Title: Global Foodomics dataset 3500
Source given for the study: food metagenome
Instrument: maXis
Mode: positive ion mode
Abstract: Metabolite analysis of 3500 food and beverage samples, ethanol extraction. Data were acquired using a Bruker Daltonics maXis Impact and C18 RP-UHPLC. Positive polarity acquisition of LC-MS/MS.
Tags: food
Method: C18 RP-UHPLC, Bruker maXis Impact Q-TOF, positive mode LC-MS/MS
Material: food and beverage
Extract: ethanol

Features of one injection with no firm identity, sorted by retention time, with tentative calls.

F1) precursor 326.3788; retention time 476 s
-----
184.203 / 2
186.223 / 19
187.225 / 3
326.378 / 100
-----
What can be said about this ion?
The ion is C22H48N+. This scan alone may not settle the call.

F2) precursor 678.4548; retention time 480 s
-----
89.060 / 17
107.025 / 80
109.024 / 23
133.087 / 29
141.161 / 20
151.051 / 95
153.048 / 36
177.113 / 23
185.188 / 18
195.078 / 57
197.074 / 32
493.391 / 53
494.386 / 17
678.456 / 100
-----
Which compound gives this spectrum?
Fragments with one fitting formula: 89.060 C4H9O2+.

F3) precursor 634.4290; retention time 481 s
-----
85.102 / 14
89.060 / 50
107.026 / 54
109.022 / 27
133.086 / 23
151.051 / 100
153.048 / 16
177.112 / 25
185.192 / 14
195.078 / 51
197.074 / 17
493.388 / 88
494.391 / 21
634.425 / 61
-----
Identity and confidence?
Fragments with one fitting formula: 133.086 C6H13O3+, 89.060 C4H9O2+.

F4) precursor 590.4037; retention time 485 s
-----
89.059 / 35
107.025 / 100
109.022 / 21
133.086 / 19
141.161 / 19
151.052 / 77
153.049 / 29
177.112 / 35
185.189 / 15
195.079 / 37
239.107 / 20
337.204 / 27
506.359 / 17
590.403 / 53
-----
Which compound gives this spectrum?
Fragments with one fitting formula: 133.086 C6H13O3+.

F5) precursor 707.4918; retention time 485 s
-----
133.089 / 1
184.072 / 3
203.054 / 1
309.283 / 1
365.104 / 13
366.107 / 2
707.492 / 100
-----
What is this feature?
Tentative composition C35H72NaO12+. This ion alone may not settle the call.
Assigned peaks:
707.492: C35H72NaO12+ precursor
203.054: C8H11O6+
184.072: C9H12O4+•

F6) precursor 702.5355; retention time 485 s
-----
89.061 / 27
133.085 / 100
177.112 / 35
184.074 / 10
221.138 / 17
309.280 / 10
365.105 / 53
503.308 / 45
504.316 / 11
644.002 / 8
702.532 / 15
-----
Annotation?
Tentative composition C35H76NO12+. This scan alone may not settle the call.

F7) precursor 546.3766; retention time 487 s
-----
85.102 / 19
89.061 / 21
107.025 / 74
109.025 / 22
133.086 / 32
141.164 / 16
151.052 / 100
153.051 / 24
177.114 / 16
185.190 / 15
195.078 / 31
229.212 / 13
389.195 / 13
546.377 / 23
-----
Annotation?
C26H57ClNO8+; most likely C26H53ClO8 as [M+NH4]+. No structure assigned. Likely class: Organooxygen compounds.
Possible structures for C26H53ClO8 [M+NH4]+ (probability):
CCCCCCCCCCOCCOCCOCCOCCOCCOCCOCCOCCCl: 50%
other: 50%
Assigned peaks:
546.377: C26H57ClNO8+ precursor
389.195: C16H34ClO8+
195.078: C8H16ClO3+
185.190: C12H25O+
177.114: C11H15NO+•
151.052: C6H12ClO2+
141.164: C10H21+
133.086: C6H13O3+
107.025: C4H8ClO+
85.102: C6H13+

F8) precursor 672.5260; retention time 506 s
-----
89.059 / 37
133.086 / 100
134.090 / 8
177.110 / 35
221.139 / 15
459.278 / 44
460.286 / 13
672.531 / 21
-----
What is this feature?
C34H74NO11+; most likely C34H70O11 as [M+NH4]+. No structure assigned.
Possible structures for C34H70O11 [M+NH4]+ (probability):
CCCCCCCCCCCCCCOCCOCCOCCOCCOCCOCCOCCOCCOCCOCCO: 28%
CCCCCCCCCCCCC(C)OCCOCCOCCOCCOCCOCCOCCOCCOCCOCCO (in silico): 5%
other: 67%
Assigned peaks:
672.531: C34H74NO11+ precursor
459.278: C20H43O11+
133.086: C6H13O3+
89.059: C4H9O2+

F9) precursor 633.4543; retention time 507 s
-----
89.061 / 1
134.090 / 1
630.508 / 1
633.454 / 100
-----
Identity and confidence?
Tentative composition C32H66NaO10+. This ion alone may not settle the call.

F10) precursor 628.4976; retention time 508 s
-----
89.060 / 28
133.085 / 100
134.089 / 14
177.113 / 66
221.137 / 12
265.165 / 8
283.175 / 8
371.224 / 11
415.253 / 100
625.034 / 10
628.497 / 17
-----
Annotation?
C32H70NO10+; most likely C32H66O10 as [M+NH4]+. No structure assigned. Likely class: Organooxygen compounds.
Possible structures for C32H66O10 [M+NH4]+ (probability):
CCCCCCCCCCCCCCOCCOCCOCCOCCOCCOCCOCCOCCOCCO: 28%
CCCCCCCCCCCCC(C)OCCOCCOCCOCCOCCOCCOCCOCCOCCO (in silico): 4%
other: 68%
Assigned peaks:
628.497: C32H70NO10+ precursor
415.253: C18H39O10+
283.175: C12H27O7+
265.165: C12H25O6+
221.137: C10H21O5+
177.113: C8H17O4+
89.060: C4H9O2+

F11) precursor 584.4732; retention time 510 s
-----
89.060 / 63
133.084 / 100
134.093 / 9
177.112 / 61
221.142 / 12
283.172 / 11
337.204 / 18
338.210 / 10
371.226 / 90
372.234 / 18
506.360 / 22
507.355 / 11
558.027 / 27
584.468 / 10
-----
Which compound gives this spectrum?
Tentative composition C30H66NO9+. This scan alone may not settle the call.

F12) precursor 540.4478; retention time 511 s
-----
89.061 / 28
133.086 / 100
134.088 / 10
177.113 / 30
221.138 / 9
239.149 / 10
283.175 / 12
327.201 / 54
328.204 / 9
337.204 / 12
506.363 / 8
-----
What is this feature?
C28H62NO8+; most likely C28H58O8 as [M+NH4]+. No structure assigned.
Possible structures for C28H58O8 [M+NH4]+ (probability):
CCCCCCCCCCCCCCOCCOCCOCCOCCOCCOCCOCCO: 51%
CCCCCCCCCCCCC(C)OCCOCCOCCOCCOCCOCCOCCO (in silico): 3%
other: 46%
Assigned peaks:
327.201: C14H31O8+
283.175: C12H27O7+
239.149: C10H23O6+

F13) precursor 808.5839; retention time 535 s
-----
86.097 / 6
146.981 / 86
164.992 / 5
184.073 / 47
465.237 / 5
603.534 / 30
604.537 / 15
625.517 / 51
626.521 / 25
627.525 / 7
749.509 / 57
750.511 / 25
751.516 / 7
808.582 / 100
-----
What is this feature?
The ion is C44H84NNaO8P+. Likely class: Glycerophospholipids.
Assigned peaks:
808.582: C44H84NNaO8P+ precursor
749.509: C41H75NaO8P+ loss of C3H9N
465.237: C23H39NaO6P+
164.992: C2H7NaO5P+
146.981: C2H5NaO4P+
86.097: C5H12N+

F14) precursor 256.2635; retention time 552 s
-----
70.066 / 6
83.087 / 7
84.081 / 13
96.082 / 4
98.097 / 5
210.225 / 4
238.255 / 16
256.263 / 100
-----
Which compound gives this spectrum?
The ion is C16H34NO+. This scan alone may not settle the call.

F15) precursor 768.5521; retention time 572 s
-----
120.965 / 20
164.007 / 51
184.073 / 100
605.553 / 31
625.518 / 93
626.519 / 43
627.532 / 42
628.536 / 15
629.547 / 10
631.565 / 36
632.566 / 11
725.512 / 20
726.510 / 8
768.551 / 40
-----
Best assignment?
Tentative composition C43H79NO8P+.
Assigned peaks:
768.551: C43H79NO8P+ precursor
725.512: C41H74O8P+ loss of C2H5N
631.565: C41H75O4+
629.547: C41H73O4+
627.532: C41H71O4+
605.553: C42H71NO+•
184.073: C5H15NO4P+

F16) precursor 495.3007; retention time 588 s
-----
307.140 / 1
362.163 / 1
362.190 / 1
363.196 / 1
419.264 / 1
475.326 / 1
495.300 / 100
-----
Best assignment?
Tentative composition C33H39N2O2+. This scan alone may not settle the call.

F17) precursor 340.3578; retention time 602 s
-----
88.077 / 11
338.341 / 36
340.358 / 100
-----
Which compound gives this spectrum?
C22H46NO+; most likely C22H45NO as [M+H]+. No structure assigned.

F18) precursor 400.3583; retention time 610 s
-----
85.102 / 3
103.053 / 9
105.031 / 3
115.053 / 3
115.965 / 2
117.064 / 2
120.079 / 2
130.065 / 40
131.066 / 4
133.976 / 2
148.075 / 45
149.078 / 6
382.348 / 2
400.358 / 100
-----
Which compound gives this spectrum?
Ranked ion formulas (unconfirmed): C27H46NO+ (42% of fragment height). Top candidate: [M+H]+ of C27H45NO. Under C27H46NO+: assigned ions: 382.348 C27H44N+, 148.075 C9H10NO+, 130.065 C9H8N+, 115.053 C9H7+, 103.053 C8H7+, 85.102 C6H13+.

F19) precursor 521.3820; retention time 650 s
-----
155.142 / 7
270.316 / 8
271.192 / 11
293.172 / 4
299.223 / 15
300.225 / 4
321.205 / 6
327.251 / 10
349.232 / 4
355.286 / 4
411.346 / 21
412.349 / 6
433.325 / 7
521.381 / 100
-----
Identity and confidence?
Tentative composition C29H54NaO6+. This scan alone may not settle the call.

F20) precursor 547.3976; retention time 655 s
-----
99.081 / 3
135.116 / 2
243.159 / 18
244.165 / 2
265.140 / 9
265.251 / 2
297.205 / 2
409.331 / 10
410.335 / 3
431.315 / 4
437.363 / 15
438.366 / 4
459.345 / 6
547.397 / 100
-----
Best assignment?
Tentative composition C31H56NaO6+.
Assigned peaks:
547.397: C31H56NaO6+ precursor
437.363: C27H49O4+
431.315: C25H44NaO4+
409.331: C25H45O4+
297.205: C17H29O4+
265.251: C16H34NaO+
265.140: C13H22NaO4+
243.159: C13H23O4+
99.081: C6H11O+

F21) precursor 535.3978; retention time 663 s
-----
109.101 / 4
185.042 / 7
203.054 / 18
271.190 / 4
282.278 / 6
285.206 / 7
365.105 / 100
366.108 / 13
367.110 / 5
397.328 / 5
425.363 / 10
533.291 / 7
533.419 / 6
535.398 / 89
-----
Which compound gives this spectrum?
The ion is C30H56NaO6+. This scan alone may not settle the call.

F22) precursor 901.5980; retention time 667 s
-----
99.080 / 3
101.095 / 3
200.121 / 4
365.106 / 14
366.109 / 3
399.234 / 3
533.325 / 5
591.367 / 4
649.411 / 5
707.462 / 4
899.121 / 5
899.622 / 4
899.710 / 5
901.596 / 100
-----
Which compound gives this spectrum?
Fragments with one fitting formula: 99.080 C6H11O+.

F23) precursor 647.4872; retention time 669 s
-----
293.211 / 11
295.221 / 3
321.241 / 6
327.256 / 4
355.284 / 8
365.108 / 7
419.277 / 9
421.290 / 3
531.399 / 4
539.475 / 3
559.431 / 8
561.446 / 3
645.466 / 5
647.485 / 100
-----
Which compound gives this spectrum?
Tentative composition C37H68NaO7+.
Assigned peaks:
647.485: C37H68NaO7+ precursor
561.446: C33H62NaO5+ loss of C4H6O2
559.431: C33H60NaO5+ loss of C4H8O2
531.399: C31H56NaO5+
419.277: C23H40NaO5+
355.284: C21H39O4+
321.241: C20H33O3+
293.211: C18H29O3+

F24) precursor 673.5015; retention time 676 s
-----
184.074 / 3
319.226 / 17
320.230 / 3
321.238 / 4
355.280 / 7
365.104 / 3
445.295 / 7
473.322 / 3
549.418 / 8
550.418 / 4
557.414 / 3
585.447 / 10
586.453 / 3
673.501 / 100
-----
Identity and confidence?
Tentative composition C39H70NaO7+. This scan alone may not settle the call.

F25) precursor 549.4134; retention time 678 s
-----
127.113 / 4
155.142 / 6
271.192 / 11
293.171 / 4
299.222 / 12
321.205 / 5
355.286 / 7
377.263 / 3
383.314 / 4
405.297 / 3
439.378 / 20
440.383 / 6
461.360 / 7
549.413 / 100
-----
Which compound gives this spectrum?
Tentative composition C31H58NaO6+.
Assigned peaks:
549.413: C31H58NaO6+ precursor
439.378: C27H51O4+
405.297: C23H42NaO4+
299.222: C17H31O4+
293.171: C15H26NaO4+
155.142: C10H19O+

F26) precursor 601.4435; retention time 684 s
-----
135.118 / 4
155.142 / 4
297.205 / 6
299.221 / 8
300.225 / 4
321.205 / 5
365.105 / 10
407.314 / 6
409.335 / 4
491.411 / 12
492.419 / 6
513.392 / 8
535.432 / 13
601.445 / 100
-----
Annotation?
Tentative composition C35H62NaO6+.
Assigned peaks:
601.445: C35H62NaO6+ precursor
535.432: C31H60NaO5+ loss of C4H2O
492.419: C31H56O4+•
491.411: C31H55O4+
299.221: C17H31O4+
297.205: C17H29O4+
155.142: C10H19O+

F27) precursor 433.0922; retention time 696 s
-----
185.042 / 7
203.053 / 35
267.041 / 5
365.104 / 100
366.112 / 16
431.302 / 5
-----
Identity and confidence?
Ranked ion formulas (unconfirmed): C19H22NaO8S+ (91% of fragment height).

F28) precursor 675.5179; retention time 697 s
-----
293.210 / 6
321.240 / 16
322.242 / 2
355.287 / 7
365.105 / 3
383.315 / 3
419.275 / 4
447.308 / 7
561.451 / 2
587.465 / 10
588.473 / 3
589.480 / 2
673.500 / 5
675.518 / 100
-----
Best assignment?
Tentative composition C39H72NaO7+.
Assigned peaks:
675.518: C39H72NaO7+ precursor
561.451: C35H61O5+
447.308: C25H44NaO5+
419.275: C23H40NaO5+
383.315: C23H43O4+
321.240: C18H34NaO3+

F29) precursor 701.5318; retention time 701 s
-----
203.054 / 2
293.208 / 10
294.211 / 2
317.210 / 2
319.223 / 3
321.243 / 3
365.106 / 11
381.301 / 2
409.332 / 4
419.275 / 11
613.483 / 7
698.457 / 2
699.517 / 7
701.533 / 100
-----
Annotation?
Tentative composition C41H74NaO7+.
Assigned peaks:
701.533: C41H74NaO7+ precursor
613.483: C39H65O5+ loss of C2H9NaO2
419.275: C23H40NaO5+
409.332: C25H45O4+
381.301: C23H41O4+
321.243: C20H33O3+
319.223: C18H32NaO3+
317.210: C20H29O3+
293.208: C16H30NaO3+
203.054: C8H11O6+
